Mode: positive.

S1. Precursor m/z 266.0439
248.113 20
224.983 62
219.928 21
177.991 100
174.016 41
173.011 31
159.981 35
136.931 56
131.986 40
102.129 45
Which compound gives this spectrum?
Not annotated. RT = 75 s

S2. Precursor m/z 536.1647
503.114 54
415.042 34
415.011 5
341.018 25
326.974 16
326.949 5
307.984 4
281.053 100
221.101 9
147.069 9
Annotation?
Reads as siloxane background ion. RT = 191 s

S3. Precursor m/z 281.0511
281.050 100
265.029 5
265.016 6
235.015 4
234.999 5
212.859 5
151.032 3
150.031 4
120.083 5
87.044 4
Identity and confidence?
By mass alone: 87.044 C4H7O2+. RT = 627 s

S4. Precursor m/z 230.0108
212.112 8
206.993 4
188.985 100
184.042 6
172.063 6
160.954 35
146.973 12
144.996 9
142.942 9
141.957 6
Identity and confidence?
Reads as inorganic or metal-containing ion. RT = 629 s

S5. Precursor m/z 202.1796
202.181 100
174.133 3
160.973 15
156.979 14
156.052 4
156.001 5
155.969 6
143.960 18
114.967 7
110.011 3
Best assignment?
Best ion formula, uncertain: C11H24NO2+. RT = 518 s

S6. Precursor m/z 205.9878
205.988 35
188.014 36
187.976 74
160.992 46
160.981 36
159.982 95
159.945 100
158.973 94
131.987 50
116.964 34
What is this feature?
Reads as inorganic or metal-containing ion. RT = 69 s

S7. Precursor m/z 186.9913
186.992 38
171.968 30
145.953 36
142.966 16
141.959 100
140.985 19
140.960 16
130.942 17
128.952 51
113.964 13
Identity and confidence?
Reads as inorganic or metal-containing ion. RT = 629 s

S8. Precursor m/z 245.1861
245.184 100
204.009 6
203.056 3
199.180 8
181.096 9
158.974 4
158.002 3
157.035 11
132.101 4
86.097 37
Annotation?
Precursor loses CH2O2 to 199.180. Formula candidates: C12H25N2O3+ (score 0.80, explains 33%). Top candidate: [M+H]+ of C12H24N2O3. Assuming C12H25N2O3+: fragments: 199.180 C11H23N2O+, 86.097 C5H12N+. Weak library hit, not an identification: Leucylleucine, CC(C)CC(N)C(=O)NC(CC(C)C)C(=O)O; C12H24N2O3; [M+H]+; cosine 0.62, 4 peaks. RT = 584 s

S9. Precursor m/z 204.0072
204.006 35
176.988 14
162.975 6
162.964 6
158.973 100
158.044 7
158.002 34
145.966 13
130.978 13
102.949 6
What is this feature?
Reads as inorganic or metal-containing ion. RT = 629 s

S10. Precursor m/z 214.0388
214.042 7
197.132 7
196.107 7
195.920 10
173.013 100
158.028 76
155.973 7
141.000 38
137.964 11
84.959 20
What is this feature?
Not annotated. RT = 534 s

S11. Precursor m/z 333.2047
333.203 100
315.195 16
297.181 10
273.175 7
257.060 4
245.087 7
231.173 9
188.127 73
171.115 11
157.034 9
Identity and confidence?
Precursor loses H2O to 315.195. RT = 563 s

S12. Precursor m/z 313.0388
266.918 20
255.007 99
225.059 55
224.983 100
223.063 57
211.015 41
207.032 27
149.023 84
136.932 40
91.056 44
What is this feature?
By mass alone: 91.056 C7H7+. Often a marker: 91.056 (benzyl or tropylium); isomers are possible. RT = 177 s

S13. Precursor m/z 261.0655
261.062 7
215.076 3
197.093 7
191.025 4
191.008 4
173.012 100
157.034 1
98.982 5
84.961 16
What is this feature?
Formula candidates: C7H19O6P2+ (score 0.28, explains 57%). RT = 539 s

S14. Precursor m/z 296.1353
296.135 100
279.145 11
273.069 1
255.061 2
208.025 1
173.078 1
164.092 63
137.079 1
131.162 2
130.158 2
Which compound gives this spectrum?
Precursor loses C5H8O4 to 164.092. Formula candidates: C11H22NO8+ (score 0.22, explains 42%). RT = 594 s

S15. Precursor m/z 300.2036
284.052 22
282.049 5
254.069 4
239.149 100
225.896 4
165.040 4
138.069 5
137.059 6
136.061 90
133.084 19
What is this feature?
Best ion formula, uncertain: C12H30NO7+. The call may need more than this one scan. RT = 604 s.
Fragment ions: 165.040 C5H9O6+ | 239.149 C10H23O6+ (loss of C2H7NO)

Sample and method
Mass spectrometer: TripleTOF 5600
Treatment: 5.13 M NaCl
Run type: medium control
Material: culture medium
Method: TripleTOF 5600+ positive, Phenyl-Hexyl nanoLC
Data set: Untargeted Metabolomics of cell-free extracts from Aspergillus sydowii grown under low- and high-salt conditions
